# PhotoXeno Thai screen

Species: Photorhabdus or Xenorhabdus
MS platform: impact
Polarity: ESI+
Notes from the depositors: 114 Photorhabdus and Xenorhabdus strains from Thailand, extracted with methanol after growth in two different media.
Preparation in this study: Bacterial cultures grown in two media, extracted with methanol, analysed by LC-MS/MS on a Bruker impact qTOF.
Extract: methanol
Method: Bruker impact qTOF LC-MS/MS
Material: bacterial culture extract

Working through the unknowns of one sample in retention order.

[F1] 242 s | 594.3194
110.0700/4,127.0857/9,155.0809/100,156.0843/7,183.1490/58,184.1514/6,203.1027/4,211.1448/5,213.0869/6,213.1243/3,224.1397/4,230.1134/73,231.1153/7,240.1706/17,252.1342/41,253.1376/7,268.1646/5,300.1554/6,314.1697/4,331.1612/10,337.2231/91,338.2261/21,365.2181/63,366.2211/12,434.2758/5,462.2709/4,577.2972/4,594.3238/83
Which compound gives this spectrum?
[M+H]+ of C27H43N7O8; a weak lead is CCC(C)C(NC(=O)C1CCCN1C(=O)CNC(=O)C1CCCN1)C(=O)N1CCCC1C(=O)NC(CC(N)=O)C(=O)O or something close to it.
Chance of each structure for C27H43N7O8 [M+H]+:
- CCC(C)C(NC(=O)C1CCCN1C(=O)CNC(=O)C1CCCN1)C(=O)N1CCCC1C(=O)NC(CC(N)=O)C(=O)O: 0.68
- CC(C)CC(NC(=O)C1CCCN1C(=O)CNC(=O)C1CCCN1)C(=O)N1CCCC1C(=O)NC(CC(N)=O)C(=O)O (in silico): 0.04
- something else: 0.28

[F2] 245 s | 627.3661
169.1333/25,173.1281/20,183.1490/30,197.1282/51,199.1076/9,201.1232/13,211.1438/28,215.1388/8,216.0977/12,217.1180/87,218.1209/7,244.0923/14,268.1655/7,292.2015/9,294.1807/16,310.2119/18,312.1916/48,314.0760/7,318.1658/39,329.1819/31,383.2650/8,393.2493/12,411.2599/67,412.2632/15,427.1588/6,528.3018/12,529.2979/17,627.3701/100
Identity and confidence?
Assigned ions: 211.1438 C11H19N2O2+, 197.1282 C10H17N2O2+, 183.1490 C10H19N2O+, 169.1333 C9H17N2O+. [M+H]+ of C29H50N6O9; a weak lead is CCC(C)C(NC(=O)C1CCCN1C(=O)C(N)C(C)C)C(=O)NC(C(=O)N1CCCC1C(=O)NC(C(=O)O)C(C)O)C(C)O or something close to it. Likely class: Polypeptides.
Chance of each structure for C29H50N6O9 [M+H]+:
- CCC(C)C(NC(=O)C1CCCN1C(=O)C(N)C(C)C)C(=O)NC(C(=O)N1CCCC1C(=O)NC(C(=O)O)C(C)O)C(C)O: 0.26
- CC(C)CC(NC(=O)C1CCCN1C(=O)C(N)C(C)C)C(=O)NC(C(=O)N1CCCC1C(=O)NC(C(=O)O)C(C)O)C(C)O (in silico): 0.06
- something else: 0.68

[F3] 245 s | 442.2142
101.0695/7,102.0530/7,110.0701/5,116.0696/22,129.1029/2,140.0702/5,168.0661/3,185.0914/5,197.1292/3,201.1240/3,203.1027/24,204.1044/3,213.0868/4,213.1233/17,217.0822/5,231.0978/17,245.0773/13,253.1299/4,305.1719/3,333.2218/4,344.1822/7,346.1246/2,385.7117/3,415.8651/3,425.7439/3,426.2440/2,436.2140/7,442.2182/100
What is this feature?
Tentative composition C20H32N3O8+. This ion alone may not settle the call.

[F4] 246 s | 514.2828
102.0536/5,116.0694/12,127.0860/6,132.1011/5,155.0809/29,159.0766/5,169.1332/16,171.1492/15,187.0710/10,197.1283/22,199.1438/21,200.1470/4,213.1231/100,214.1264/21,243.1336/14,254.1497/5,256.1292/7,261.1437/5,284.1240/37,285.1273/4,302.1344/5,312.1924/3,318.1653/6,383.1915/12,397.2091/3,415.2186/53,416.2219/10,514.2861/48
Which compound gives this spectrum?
Likely formula C23H39N5O8 ([M+H]+, ion C23H40N5O8+).

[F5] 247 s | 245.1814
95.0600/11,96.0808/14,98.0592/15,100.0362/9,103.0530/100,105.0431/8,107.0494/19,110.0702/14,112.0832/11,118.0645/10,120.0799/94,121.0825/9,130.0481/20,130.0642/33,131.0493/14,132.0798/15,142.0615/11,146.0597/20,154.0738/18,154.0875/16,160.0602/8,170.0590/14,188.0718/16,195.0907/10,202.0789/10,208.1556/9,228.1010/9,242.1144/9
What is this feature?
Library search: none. Candidate ion formulas, none certain: C12H25N2O3+, score 0.08. Low-mass fragments fit 96.0808 C6H10N+.

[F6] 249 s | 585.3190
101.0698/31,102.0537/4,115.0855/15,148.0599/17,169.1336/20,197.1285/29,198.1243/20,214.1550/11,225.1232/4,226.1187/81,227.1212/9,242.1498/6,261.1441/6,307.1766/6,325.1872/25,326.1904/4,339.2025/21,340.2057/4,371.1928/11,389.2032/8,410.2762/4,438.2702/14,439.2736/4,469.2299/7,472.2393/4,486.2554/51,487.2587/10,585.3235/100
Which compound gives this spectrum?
[M+H]+ of C26H44N6O9; a weak lead is CC(C)CC(NC(=O)C(CCC(N)=O)NC(=O)C1CCCN1C(=O)C(N)C(C)C)C(=O)NC(CCC(=O)O)C(=O)O or something close to it. Likely class: Polypeptides.
Chance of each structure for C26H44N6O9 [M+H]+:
- CC(C)CC(NC(=O)C(CCC(N)=O)NC(=O)C1CCCN1C(=O)C(N)C(C)C)C(=O)NC(CCC(=O)O)C(=O)O: 0.22
- CCC(C)C(NC(=O)C(CCC(N)=O)NC(=O)C1CCCN1C(=O)C(N)C(C)C)C(=O)NC(CCC(=O)O)C(=O)O (in silico): 0.04
- something else: 0.74

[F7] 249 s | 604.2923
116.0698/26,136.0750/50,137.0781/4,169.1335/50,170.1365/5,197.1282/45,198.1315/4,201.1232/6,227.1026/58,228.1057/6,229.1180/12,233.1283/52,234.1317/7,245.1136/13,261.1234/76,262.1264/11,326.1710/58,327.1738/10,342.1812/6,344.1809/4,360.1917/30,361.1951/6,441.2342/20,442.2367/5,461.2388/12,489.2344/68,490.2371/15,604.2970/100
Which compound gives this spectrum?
Fragment formulas: 489.2344 C24H33N4O7+, 227.1026 C10H15N2O4+, 169.1335 C9H17N2O+, 136.0750 C8H10NO+. [M+H]+ of C29H41N5O9; probably beta-casochemotide-1, CC(C)C(NC(=O)C1CCCN1C(=O)C(N)Cc1ccc(O)cc1)C(=O)NC(CCC(=O)O)C(=O)N1CCCC1C(=O)O or a near isomer. Likely class: Polypeptides.
Chance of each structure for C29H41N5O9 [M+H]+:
- beta-casochemotide-1, CC(C)C(NC(=O)C1CCCN1C(=O)C(N)Cc1ccc(O)cc1)C(=O)NC(CCC(=O)O)C(=O)N1CCCC1C(=O)O: 0.74
- something else: 0.26

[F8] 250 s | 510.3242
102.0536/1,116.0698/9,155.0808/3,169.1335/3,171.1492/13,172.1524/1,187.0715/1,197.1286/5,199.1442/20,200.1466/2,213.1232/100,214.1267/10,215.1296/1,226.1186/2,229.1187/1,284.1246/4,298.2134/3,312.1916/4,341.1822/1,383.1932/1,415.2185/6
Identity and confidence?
[M+H]+ of C25H43N5O6; probably CC(C)C(N)C(=O)NC(C(=O)NC(C(=O)N1CCCC1C(=O)N1CCCC1C(=O)O)C(C)C)C(C)C or a near isomer.
Chance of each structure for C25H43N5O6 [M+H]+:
- CC(C)C(N)C(=O)NC(C(=O)NC(C(=O)N1CCCC1C(=O)N1CCCC1C(=O)O)C(C)C)C(C)C: 0.77
- something else: 0.23

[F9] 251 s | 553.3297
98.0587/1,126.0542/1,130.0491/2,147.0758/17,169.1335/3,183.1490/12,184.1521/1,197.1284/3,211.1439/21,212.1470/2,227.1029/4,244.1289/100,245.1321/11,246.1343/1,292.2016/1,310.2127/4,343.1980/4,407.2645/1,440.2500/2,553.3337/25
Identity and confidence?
[M+H]+ of C26H44N6O7; a weak lead is CC(C)CC(N)C(=O)N1CCCC1C(=O)NC(C(=O)N1CCCC1C(=O)NC(CCC(N)=O)C(=O)O)C(C)C or something close to it.
Chance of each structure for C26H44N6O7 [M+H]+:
- CC(C)CC(N)C(=O)N1CCCC1C(=O)NC(C(=O)N1CCCC1C(=O)NC(CCC(N)=O)C(=O)O)C(C)C: 0.54
- CCC(C)C(N)C(=O)N1CCCC1C(=O)NC(C(=O)N1CCCC1C(=O)NC(CCC(N)=O)C(=O)O)C(C)C (in silico): 0.07
- something else: 0.39

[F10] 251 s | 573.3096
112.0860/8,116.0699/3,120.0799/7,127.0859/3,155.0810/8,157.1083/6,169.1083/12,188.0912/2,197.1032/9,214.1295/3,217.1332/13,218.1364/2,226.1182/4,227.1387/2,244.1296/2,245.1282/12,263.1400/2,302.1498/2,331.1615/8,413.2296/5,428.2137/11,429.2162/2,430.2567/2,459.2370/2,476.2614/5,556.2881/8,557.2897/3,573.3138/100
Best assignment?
[M+H]+ of C27H40N8O6; a weak lead is NC(N)=NCCCC(N)C(=O)NCC(=O)N1CCCC1C(=O)NC(Cc1ccccc1)C(=O)N1CCCC1C(=O)O or something close to it. Likely class: Polypeptides.
Chance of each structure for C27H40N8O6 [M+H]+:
- NC(N)=NCCCC(N)C(=O)NCC(=O)N1CCCC1C(=O)NC(Cc1ccccc1)C(=O)N1CCCC1C(=O)O: 0.10
- something else: 0.90

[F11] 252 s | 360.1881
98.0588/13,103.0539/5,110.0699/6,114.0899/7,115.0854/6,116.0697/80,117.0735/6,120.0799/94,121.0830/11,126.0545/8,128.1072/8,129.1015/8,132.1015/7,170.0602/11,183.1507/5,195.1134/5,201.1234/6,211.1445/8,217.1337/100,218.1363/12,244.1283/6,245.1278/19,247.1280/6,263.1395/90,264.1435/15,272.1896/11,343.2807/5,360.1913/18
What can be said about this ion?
Peaks explained: 263.1395 C14H19N2O3+, 245.1278 C14H17N2O2+, 217.1337 C13H17N2O+, 170.0602 C11H8NO+, 116.0697 C5H10NO2+, 98.0588 C5H8NO+. [M+H]+ of C19H25N3O4; a weak lead is Pro-Phe-Pro, O=C(NC(Cc1ccccc1)C(=O)N1CCCC1C(=O)O)C1CCCN1 or something close to it. Likely class: Polypeptides.
Chance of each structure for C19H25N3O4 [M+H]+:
- Pro-Phe-Pro, O=C(NC(Cc1ccccc1)C(=O)N1CCCC1C(=O)O)C1CCCN1: 0.55
- Phe-Pro-Pro, NC(Cc1ccccc1)C(=O)N1CCCC1C(=O)N1CCCC1C(=O)O: 0.08
- something else: 0.37

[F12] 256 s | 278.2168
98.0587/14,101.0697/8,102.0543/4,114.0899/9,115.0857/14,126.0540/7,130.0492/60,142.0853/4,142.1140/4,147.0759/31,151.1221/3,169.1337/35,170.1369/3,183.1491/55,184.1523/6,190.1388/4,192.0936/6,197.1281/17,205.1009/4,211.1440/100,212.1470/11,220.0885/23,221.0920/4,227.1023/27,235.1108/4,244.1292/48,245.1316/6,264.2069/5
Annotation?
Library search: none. Formula: undetermined. Low-mass fragments fit 115.0857 C5H11N2O+, 101.0697 C4H9N2O+.

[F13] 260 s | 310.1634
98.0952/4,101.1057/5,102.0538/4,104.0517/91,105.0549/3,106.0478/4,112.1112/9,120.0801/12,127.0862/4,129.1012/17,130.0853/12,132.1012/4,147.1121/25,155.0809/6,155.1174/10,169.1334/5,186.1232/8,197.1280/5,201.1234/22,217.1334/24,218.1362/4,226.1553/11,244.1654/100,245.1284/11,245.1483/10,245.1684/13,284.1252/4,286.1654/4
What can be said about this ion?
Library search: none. Formula: undetermined. Low-mass fragments fit 112.1112 C7H14N+, 101.1057 C5H13N2+.

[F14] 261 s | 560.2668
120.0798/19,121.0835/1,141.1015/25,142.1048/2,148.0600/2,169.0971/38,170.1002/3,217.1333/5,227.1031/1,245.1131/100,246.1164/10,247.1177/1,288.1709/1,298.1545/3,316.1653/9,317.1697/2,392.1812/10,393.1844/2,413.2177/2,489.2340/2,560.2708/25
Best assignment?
[M+H]+ of C27H37N5O8; probably CC(N)C(=O)N1CCCC1C(=O)NC(Cc1ccccc1)C(=O)N1CCCC1C(=O)NC(CCC(=O)O)C(=O)O or a near isomer. Likely class: Polypeptides.
Chance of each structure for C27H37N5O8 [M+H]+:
- CC(N)C(=O)N1CCCC1C(=O)NC(Cc1ccccc1)C(=O)N1CCCC1C(=O)NC(CCC(=O)O)C(=O)O: 0.78
- something else: 0.22

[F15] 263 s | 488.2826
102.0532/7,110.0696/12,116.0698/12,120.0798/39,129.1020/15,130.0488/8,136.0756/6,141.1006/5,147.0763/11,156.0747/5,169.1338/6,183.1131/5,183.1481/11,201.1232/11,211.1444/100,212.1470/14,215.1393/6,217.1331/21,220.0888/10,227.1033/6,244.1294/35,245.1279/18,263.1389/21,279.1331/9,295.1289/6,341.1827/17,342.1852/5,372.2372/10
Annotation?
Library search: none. Formula: undetermined. Low-mass fragments fit 116.0698 C5H10NO2+, 102.0532 C4H8NO2+.

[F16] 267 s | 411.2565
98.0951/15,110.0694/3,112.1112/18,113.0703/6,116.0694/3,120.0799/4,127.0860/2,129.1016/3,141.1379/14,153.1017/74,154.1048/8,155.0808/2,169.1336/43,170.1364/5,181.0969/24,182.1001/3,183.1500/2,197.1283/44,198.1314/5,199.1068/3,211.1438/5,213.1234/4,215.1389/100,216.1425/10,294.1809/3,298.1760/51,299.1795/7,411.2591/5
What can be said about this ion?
Likely formula C20H34N4O5 ([M+H]+, ion C20H35N4O5+).

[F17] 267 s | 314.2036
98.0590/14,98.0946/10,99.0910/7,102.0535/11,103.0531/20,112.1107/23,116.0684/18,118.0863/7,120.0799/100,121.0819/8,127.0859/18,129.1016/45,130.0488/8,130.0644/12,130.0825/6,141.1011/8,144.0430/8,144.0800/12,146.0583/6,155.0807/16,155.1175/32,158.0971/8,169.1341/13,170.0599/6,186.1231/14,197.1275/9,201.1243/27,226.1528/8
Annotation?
The ion is C15H28N3O4+. Likely class: Carboxylic acids and derivatives. A better scan would help confirm this.

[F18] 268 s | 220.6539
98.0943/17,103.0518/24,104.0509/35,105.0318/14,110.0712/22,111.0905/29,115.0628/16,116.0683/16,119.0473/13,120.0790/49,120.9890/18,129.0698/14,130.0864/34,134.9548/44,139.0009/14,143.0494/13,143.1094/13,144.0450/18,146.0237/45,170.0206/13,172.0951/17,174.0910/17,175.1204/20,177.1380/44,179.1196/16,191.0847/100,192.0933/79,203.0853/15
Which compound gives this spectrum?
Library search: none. Formula: undetermined.

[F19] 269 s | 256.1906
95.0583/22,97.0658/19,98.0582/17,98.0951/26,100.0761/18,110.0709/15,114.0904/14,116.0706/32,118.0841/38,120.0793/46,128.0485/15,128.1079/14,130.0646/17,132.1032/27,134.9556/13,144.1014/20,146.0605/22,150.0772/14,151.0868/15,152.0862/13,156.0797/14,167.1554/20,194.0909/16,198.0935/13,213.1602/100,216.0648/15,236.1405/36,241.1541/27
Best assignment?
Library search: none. Formula: undetermined. Low-mass fragments fit 118.0841 C5H12NO2+, 116.0706 C5H10NO2+, 98.0951 C6H12N+.
